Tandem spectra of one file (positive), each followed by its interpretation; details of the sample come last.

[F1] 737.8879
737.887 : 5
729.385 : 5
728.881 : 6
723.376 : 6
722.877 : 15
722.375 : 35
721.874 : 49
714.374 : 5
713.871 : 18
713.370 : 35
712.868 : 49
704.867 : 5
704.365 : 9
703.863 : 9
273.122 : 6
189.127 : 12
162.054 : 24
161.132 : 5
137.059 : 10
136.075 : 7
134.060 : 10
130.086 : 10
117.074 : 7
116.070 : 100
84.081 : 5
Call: Low-mass fragments fit 161.132 C12H17+, 116.070 C5H10NO2+. No confident formula. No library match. Eluted at 454 s.

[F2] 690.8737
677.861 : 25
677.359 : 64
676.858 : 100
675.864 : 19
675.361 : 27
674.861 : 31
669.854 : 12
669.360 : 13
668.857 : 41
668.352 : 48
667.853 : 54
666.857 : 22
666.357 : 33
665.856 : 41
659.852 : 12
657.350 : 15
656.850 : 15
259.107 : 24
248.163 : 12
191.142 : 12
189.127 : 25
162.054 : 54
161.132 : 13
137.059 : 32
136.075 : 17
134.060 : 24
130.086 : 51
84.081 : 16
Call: Low-mass fragments fit 84.081 C5H10N+. Commonly read as 84.081 (lysine or pipecolate immonium), though other structures fit. No confident formula. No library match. Eluted at 453 s.

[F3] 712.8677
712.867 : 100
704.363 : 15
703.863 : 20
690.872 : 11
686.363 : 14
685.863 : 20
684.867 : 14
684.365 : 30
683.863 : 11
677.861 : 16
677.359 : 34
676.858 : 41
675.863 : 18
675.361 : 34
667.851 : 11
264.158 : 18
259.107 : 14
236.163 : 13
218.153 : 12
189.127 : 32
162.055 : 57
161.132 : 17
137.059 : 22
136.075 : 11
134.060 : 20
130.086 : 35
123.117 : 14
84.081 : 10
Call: Neutral losses: CO to 684.867. Low-mass fragments fit 161.132 C12H17+, 123.117 C9H15+, 84.081 C5H10N+. Commonly read as 84.081 (lysine or pipecolate immonium), though other structures fit. No confident formula. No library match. Eluted at 451 s.

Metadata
Species: Corallistidae (sponge)
Study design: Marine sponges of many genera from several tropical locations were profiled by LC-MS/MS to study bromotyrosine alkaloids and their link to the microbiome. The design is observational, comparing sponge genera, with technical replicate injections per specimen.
This injection: method: C18 reversed phase, positive ESI, Bruker ImpactII Qq-TOF; extract: dichloromethane-methanol (1:1); material: frozen sponge tissue; setting: Solomon Islands
Study: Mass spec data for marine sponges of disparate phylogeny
Keywords: Marine sponge, Natural products
